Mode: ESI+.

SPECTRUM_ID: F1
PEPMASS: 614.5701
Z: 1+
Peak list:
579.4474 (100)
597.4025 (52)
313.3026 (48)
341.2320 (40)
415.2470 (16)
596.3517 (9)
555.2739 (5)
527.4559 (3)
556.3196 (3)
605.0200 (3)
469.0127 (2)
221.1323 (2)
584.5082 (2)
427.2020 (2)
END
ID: Best ion formula, uncertain: C37H76NO5+. This scan alone may not settle the call. Elutes at 24.1 min.

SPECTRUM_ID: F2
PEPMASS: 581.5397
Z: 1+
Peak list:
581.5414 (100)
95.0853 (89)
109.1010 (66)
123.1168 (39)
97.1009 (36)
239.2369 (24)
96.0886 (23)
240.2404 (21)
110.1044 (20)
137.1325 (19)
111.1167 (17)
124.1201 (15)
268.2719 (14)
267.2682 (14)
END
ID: By mass alone: 137.1325 C10H17+, 123.1168 C9H15+, 111.1167 C8H15+, 109.1010 C8H13+, 97.1009 C7H13+, 95.0853 C7H11+. Elutes at 24.2 min.

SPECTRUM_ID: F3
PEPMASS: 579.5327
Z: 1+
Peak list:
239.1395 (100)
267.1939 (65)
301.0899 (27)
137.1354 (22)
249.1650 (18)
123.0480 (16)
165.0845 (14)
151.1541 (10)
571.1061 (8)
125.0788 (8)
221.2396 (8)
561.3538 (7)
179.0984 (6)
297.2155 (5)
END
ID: Ion formula C37H71O4+; adduct and structure open. This scan alone may not settle the call. Elutes at 24.3 min.

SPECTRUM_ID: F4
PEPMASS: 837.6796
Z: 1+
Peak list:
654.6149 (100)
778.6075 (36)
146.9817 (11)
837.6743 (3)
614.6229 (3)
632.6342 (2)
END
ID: Probably SM 42:1;O2, C47H95N2O6P, as [M+Na]+. Elutes at 24.3 min.
Peak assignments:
- 837.6743 C47H95N2NaO6P+ precursor
- 778.6075 C44H86NNaO6P+ loss of C3H9N
- 146.9817 C2H5NaO4P+

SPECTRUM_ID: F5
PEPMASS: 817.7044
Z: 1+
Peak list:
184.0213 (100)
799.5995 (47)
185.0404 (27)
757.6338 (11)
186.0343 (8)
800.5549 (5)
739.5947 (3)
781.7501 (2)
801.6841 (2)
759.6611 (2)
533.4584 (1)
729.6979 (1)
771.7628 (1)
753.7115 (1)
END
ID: Best ion formula, uncertain: C47H96N2O6P+. What was isolated is the M+2 isotope of that ion. Elutes at 24.3 min.

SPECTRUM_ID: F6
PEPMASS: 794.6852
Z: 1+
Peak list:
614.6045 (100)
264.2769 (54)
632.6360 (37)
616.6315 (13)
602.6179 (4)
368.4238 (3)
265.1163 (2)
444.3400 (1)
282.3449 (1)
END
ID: Ion formula C48H92NO7+; adduct and structure open. This scan alone may not settle the call. Elutes at 24.4 min.

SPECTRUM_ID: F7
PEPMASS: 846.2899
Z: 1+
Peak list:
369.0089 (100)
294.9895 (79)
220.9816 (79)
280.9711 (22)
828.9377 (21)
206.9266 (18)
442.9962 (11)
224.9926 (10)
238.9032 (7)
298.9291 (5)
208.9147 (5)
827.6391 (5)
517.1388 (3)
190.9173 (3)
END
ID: Reads as siloxane background ion. This scan alone may not settle the call. Elutes at 24.4 min.

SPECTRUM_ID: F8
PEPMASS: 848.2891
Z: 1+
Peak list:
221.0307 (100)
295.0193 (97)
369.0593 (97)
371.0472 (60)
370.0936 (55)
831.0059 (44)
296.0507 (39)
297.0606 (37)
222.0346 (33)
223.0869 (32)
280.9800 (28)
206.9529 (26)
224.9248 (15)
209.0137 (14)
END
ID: Reads as siloxane background ion. This scan alone may not settle the call. Elutes at 24.4 min.

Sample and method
Species: Homo sapiens
Mass spectrometer: LTQ Velos ETD
Sample: method: lipidomics LC-MS/MS positive mode; clinical group: undiagnosed disease patient or family member; material: cerebrospinal fluid
Data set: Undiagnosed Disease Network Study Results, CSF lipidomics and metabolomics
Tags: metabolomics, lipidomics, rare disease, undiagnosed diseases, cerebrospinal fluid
